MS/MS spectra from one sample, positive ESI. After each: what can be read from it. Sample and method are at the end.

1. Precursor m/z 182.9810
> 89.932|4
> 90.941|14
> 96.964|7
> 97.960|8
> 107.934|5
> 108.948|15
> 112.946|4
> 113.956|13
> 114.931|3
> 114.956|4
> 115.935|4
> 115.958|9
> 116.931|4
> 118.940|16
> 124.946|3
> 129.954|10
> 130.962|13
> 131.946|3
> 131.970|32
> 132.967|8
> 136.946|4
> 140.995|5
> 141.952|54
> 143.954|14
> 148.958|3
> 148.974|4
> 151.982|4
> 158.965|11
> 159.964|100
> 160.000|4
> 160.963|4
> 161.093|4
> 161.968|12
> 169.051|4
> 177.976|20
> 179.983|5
Reads as inorganic or metal-containing ion. Estimated probability 0.80. It comes off at 736 s.

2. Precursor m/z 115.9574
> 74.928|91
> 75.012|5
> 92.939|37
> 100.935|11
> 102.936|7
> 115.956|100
Reads as inorganic or metal-containing ion. Estimated probability 0.80. It comes off at 728 s.

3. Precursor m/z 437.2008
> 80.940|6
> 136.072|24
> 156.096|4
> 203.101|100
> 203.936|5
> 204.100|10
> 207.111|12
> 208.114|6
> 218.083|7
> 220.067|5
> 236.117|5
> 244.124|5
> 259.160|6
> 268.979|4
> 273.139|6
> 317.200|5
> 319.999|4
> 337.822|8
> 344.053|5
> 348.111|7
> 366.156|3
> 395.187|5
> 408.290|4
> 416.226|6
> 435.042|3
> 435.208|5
Ion C20H29N4O7+, likely [M+H]+ of C20H28N4O7; structure open. Estimated probability 0.88. It comes off at 705 s.
Candidates for C20H28N4O7 [M+H]+, with the chance of each: CC(N)C(=O)NC(Cc1ccc(O)cc1)C(=O)N1CCCC1C(=O)NC(CO)C(=O)O (in silico) 0.21 | none of these 0.79
Peaks: 136.072 = C3H10N3O3+ | 203.101 = C8H15N2O4+ | 204.100 = C12H14NO2+ | 207.111 = C11H15N2O2+ | 236.117 = C15H14N3+

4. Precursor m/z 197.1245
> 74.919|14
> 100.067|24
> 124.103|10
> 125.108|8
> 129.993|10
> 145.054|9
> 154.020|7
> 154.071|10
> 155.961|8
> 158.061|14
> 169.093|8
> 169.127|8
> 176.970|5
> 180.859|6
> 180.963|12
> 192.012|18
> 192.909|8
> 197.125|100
Mass differences fit C2H4 to 169.093. It comes off at 744 s.

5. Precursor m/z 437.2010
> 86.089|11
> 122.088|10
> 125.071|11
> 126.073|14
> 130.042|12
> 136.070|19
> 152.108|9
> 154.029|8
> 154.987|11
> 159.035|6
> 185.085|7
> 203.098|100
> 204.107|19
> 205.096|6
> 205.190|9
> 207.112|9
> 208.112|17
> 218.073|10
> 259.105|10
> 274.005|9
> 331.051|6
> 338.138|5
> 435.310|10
The ion is C20H29N4O7+. A better scan would help confirm this. It comes off at 703 s.

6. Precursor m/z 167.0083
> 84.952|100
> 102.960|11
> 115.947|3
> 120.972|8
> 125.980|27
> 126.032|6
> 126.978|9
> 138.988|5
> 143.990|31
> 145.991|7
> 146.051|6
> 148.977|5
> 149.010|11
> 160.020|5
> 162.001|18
Reads as inorganic or metal-containing ion. Estimated probability 0.80. It comes off at 744 s.

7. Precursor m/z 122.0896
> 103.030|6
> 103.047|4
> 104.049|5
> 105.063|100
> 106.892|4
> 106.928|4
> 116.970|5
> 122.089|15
Mass differences fit NH3 to 105.063. It comes off at 729 s.

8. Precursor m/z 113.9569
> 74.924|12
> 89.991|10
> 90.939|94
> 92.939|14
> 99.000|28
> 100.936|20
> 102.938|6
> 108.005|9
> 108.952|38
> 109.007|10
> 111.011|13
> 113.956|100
Reads as inorganic or metal-containing ion. Estimated probability 0.80. It comes off at 732 s.

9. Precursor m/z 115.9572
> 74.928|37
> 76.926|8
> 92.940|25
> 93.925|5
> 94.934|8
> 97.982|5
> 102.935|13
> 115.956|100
Reads as inorganic or metal-containing ion. Estimated probability 0.80. It comes off at 729 s.

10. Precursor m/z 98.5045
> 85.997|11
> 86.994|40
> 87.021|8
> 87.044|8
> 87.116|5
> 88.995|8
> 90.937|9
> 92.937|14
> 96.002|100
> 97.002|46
Unknown. It comes off at 730 s.

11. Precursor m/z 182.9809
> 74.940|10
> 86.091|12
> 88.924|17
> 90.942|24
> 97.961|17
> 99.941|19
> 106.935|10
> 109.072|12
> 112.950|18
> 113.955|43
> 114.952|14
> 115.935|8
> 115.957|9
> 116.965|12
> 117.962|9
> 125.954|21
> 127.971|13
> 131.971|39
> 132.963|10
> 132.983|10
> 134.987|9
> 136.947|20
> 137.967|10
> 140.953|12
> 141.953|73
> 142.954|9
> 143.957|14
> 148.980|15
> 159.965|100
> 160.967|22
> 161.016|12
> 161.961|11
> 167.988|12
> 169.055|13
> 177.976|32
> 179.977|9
Reads as inorganic or metal-containing ion. Estimated probability 0.80. It comes off at 735 s.

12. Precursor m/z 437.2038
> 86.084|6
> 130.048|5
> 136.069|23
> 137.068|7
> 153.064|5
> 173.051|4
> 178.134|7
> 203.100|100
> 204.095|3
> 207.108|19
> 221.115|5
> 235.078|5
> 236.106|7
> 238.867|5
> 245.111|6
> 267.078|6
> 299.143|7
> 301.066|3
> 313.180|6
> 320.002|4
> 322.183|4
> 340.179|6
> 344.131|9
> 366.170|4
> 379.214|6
Best ion formula, uncertain: C20H29N4O7+. A better scan would help confirm this. It comes off at 698 s.

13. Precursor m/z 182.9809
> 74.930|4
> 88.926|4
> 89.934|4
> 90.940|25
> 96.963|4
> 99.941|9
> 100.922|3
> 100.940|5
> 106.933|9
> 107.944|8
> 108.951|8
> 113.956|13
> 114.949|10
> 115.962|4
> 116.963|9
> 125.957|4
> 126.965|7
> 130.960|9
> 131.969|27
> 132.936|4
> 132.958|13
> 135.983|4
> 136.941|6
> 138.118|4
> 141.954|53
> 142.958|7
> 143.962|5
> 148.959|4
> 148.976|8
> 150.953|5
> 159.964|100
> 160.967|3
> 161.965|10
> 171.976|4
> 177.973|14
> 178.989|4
Reads as inorganic or metal-containing ion. Estimated probability 0.80. It comes off at 736 s.

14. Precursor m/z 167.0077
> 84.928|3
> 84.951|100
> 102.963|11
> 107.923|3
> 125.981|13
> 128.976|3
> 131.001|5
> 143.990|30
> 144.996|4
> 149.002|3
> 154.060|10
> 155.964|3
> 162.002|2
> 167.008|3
Reads as inorganic or metal-containing ion. Estimated probability 0.80. It comes off at 743 s.

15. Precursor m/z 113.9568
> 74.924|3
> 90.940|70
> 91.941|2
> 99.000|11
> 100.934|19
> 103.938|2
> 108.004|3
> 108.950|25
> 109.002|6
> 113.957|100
Reads as inorganic or metal-containing ion. Estimated probability 0.80. It comes off at 735 s.

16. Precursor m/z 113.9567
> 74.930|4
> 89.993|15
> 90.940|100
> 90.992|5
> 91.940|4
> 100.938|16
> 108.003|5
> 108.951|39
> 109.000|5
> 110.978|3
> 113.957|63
Reads as inorganic or metal-containing ion. Estimated probability 0.80. It comes off at 734 s.

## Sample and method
Mass spectrometer: maXis
Method: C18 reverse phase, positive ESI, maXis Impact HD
Run type: blank
Project: HMP cultures full set
